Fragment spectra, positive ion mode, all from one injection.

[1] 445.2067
  265.1438=100 C15H21O4+
  429.2292=41
  266.1432=26
  247.1334=18 C15H19O3+
  133.0850=18 C6H13O3+
  358.1477=17
  445.2129=16
  429.2677=15
  155.1058=14 C9H15O2+
  167.1048=13
  236.1235=13
  443.2227=13
  175.0757=13 C11H11O2+
  260.0811=13
  187.1127=12 C13H15O+
  235.1168=12 C10H19O6+
  430.2469=12
  443.2896=11
  193.0840=11
  89.0566=11
  239.1480=11 C10H23O6+
  205.1211=11 C13H17O2+
Interpretation: [M+H]+ of C21H32O10; a weak lead is dihydrophaseic acid 4-O-glucoside, CC(C=CC1(O)C2(C)COC1(C)CC(OC1OC(CO)C(O)C(O)C1O)C2)=CC(=O)O or something close to it. Likely class: Prenol lipids. This scan alone may not settle the call. Eluted at 2.9 min.
Candidates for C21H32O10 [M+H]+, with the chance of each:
- dihydrophaseic acid 4-O-glucoside, CC(C=CC1(O)C2(C)COC1(C)CC(OC1OC(CO)C(O)C(O)C1O)C2)=CC(=O)O: 61%
- CC1C2(OC3OC(CO)C(O)C(O)C3O)CC34CC(=O)OC3(CC(O)C4C)C1(C)CO2: 7%
- something else: 32%

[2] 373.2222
  211.1686=100 C13H23O2+
  193.1577=63 C13H21O+
  135.1166=43 C10H15+
  109.1020=28 C8H13+
  175.1478=27 C13H19+
  185.1141=27
  133.1010=23 C10H13+
  209.1530=22 C13H21O2+
  212.1720=19
  177.1631=15 C13H21+
  136.1175=15
  137.0968=14 C9H13O+
  151.1122=14 C10H15O+
  147.1175=14 C11H15+
  109.0635=11 C7H9O+
  149.1320=11 C11H17+
  119.0881=10
  89.0569=9
  194.1629=9
  181.0830=8
  121.1019=8 C9H13+
  192.1429=8
Interpretation: [M+H]+ of C19H32O7; a weak lead is CC1=C(CCC(C)OC2OC(CO)C(O)C(O)C2O)C(C)(C)CC(=O)C1 or something close to it. Likely class: Fatty Acyls. Eluted at 3.2 min.
Candidates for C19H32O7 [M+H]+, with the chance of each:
- CC1=C(CCC(C)OC2OC(CO)C(O)C(O)C2O)C(C)(C)CC(=O)C1: 52%
- something else: 48%

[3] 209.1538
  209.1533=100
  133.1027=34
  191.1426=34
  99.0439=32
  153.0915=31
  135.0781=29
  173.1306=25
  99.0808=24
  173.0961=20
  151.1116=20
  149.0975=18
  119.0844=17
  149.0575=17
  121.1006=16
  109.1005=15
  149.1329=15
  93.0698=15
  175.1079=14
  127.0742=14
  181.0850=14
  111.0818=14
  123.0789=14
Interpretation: C13H21O2+; most likely C13H20O2 as [M+H]+. No structure assigned. Eluted at 2.9 min.

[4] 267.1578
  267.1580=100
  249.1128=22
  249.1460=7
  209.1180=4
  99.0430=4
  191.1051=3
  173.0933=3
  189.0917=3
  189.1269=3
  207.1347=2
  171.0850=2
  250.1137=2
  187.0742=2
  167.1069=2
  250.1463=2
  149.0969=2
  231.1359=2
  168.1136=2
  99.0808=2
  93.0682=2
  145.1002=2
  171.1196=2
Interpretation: Best ion formula, uncertain: C15H23O4+. Eluted at 3.2 min.

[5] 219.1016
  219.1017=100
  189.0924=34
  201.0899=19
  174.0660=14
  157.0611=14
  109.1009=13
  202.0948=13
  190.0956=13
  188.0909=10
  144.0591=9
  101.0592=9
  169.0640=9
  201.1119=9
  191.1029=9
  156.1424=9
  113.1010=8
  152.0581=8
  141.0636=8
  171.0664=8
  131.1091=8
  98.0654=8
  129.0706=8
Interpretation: Best ion formula, uncertain: C13H15O3+. Eluted at 3.1 min.

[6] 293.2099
  211.1341=100 C12H19O3+
  293.2093=100 precursor
  277.1750=85
  175.1509=82
  275.1969=76
  107.0847=76 C8H11+
  135.0797=71 C9H11O+
  99.0439=70 C5H7O2+
  155.1073=68 C9H15O2+
  193.1573=68 C13H21O+
  109.1014=66 C8H13+
  167.1055=66 C10H15O2+
  125.0599=66 C7H9O2+
  145.0492=62
  111.0817=61
  276.2006=59
  95.0848=58 C7H11+
  135.1172=58 C10H15+
  127.1108=54 C8H15O+
  189.1293=50
  85.0652=49 C5H9O+
  137.0952=47 C9H13O+
Interpretation: Best ion formula, uncertain: C18H29O3+. Eluted at 3.7 min.
Candidates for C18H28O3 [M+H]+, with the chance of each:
- Mueggelone, CCC=CCC1OC1C=CC1CCCCCCCC(=O)O1: 10%
- something else: 90%

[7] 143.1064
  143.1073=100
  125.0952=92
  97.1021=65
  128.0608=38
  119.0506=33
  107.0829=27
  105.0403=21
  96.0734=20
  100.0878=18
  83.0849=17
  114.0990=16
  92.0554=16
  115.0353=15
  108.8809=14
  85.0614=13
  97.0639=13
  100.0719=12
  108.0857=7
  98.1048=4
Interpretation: Composition C8H15O2+; not identified further. Eluted at 3.1 min.

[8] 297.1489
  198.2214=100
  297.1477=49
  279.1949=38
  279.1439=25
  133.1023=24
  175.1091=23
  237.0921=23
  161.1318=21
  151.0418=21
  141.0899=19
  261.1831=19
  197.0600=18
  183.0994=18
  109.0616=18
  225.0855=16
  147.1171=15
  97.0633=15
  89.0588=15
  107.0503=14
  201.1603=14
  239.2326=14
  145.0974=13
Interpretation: Best ion formula, uncertain: C19H21O3+. This scan alone may not settle the call. Much of the strong signal is not assigned to this ion. Eluted at 3.6 min.

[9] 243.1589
  207.1379=100 C13H19O2+
  225.1487=53 C13H21O3+
  99.0442=39 C5H7O2+
  225.1092=37
  119.0878=34
  243.1605=31 precursor
  143.1072=30 C8H15O2+
  167.1082=27
  139.0754=25 C8H11O2+
  161.1308=24
  101.0593=23 C5H9O2+
  109.0996=22
  99.0813=21 C6H11O+
  125.0958=21 C8H13O+
  149.0949=21 C10H13O+
  161.0981=21
  209.1553=20
  127.1121=19 C8H15O+
  165.0862=19
  95.0493=18 C6H7O+
  150.1002=18
  123.0805=18 C8H11O+
Interpretation: Best ion formula, uncertain: C13H23O4+. Eluted at 2.8 min.

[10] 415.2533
  415.2534=100 precursor
  133.0862=64 C6H13O3+ from *CCOCCOCCO
  177.1108=43 C8H17O4+ from *CCOCCOCCOCCO
  89.0595=17 C4H9O2+ from *CCOCCO
  221.1385=14 C10H21O5+ from *CCOCCOCCOCCOCCO
  399.1845=10
  371.2251=7 C16H35O9+
  103.0397=6 C4H7O3+
  266.1612=6
  178.1132=5
  327.2019=4 C14H31O8+ from *OCCOCCOCCOCCOCCOCCOCCO
  265.1662=4 C12H25O6+ from *CCOCCOCCOCCOCCOCCO
  353.2176=4 C16H33O8+ from *CCOCCOCCOCCOCCOCCOCCOCCO
  239.1471=4 C10H23O6+ from *OCCOCCOCCOCCOCCO
  309.1942=4
  341.1487=4
  175.0962=3 C8H15O4+
  398.2167=3
  131.0693=3 C6H11O3+
  222.1501=3
  181.0563=3
  108.0775=3
Interpretation: [M+H]+ of C18H38O10, probably Nonaethylene glycol, OCCOCCOCCOCCOCCOCCOCCOCCOCCO. Likely class: Organooxygen compounds. Eluted at 2.8 min.
Candidates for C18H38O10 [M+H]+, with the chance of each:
- Nonaethylene glycol, OCCOCCOCCOCCOCCOCCOCCOCCOCCO: 81%
- something else: 19%

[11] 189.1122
  189.1125=100 precursor
  171.1013=92 C9H15O3+
  125.0968=71 C8H13O+
  97.1009=61 C7H13+
  143.1033=25
  130.0860=20
  99.0819=17
  172.1046=16
  107.0855=15 C8H11+
  113.0943=12
  126.1036=12
  135.0817=12
  153.0910=11 C9H13O2+
  173.1333=10
  95.0832=9
  107.0885=7
  83.0838=7
  137.0979=7
  119.1079=6
  165.0653=6
  179.0688=6
  175.0348=6
Interpretation: Tentatively Azelaic acid, O=C(O)CCCCCCCC(=O)O (C9H16O4, [M+H]+). Likely class: Fatty Acyls. Eluted at 3.3 min.
Candidates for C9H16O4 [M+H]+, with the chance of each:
- Azelaic acid, O=C(O)CCCCCCCC(=O)O: 67%
- something else: 33%

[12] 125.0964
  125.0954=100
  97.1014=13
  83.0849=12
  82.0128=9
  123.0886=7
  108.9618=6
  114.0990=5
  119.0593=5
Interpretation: Best ion formula, uncertain: C8H13O+. Eluted at 3.7 min.

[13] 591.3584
  591.3550=100 precursor
  133.0854=74 C6H13O3+ from *CCOCCOCCO
  307.1530=29 C17H23O5+
  177.1111=28 C8H17O4+ from *CCOCCOCCOCCO
  221.1356=28
  89.0598=23 C4H9O2+ from *CCOCCO
  265.1656=18 C12H25O6+ from *CCOCCOCCOCCOCCOCCO
  309.1678=13 C17H25O5+
  90.0654=10
  238.0756=10
  353.2182=9 C16H33O8+ from *CCOCCOCCOCCOCCOCCOCCOCCO
  333.1617=9
  131.0703=9 C6H11O3+
  323.1372=9
  367.1997=9
  267.1573=8 C15H23O4+
  337.1599=8
  283.1798=8
  285.0414=8
  324.1504=8
  429.2153=8
  319.1531=8 C18H23O5+
Interpretation: [M+H]+ of C26H54O14, probably HO-PEG13-OH, OCCOCCOCCOCCOCCOCCOCCOCCOCCOCCOCCOCCOCCO. Likely class: Organooxygen compounds. Eluted at 3.2 min.
Candidates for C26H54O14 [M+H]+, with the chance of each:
- HO-PEG13-OH, OCCOCCOCCOCCOCCOCCOCCOCCOCCOCCOCCOCCOCCO: 85%
- something else: 15%

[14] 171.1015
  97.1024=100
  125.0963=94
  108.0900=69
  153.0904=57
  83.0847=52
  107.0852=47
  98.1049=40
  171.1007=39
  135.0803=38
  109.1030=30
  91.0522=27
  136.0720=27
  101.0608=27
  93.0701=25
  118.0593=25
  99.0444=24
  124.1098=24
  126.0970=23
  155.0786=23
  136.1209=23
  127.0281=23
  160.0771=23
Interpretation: Composition C9H15O3+; not identified further. Eluted at 3.2 min.

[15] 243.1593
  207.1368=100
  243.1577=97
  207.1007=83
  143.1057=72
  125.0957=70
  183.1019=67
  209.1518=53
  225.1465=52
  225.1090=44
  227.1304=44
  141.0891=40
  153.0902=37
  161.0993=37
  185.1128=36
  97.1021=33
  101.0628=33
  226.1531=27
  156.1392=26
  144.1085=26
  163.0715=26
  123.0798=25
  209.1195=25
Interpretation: C13H23O4+; most likely C13H22O4 as [M+H]+. No structure assigned. Eluted at 3.2 min.

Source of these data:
Source given for the study: environmental samples
Mass spectrometer: maXis
Sample metadata: material: house surface swab; setting: houses along an urbanization gradient, Amazon
Study: Amazon urbanization - housing analysis
Keywords: urbanization, housing, Amazon, environment
